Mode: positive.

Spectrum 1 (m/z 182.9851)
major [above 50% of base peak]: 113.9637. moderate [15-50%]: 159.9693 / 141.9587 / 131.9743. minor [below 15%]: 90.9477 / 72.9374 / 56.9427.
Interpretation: Reads as inorganic or metal-containing ion. Estimated probability 0.80. Retention 567 s.

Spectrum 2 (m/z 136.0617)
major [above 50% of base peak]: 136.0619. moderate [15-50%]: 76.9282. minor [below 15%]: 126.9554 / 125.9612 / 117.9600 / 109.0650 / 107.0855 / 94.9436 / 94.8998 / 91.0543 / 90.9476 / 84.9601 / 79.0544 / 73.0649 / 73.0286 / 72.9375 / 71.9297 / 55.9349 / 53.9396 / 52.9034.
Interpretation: Ion formula C5H6N5+; adduct and structure open. This scan alone may not settle the call. Retention 569 s.

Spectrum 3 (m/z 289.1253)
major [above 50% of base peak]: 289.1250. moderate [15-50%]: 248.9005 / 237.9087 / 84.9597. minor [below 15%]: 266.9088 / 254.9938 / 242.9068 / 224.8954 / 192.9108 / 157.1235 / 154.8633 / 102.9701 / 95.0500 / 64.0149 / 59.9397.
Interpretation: Ion formula C11H22NaO7+; adduct and structure open. Another ion of the same compound would help confirm this. Much of the strong signal is not assigned to this ion. Retention 570 s.

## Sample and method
Source given for the study: environmental samples
Acquired on: Q Exactive
Preparation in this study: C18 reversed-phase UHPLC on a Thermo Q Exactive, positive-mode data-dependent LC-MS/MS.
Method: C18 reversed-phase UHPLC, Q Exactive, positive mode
Study: EMP 500 Metabolomics
Tags: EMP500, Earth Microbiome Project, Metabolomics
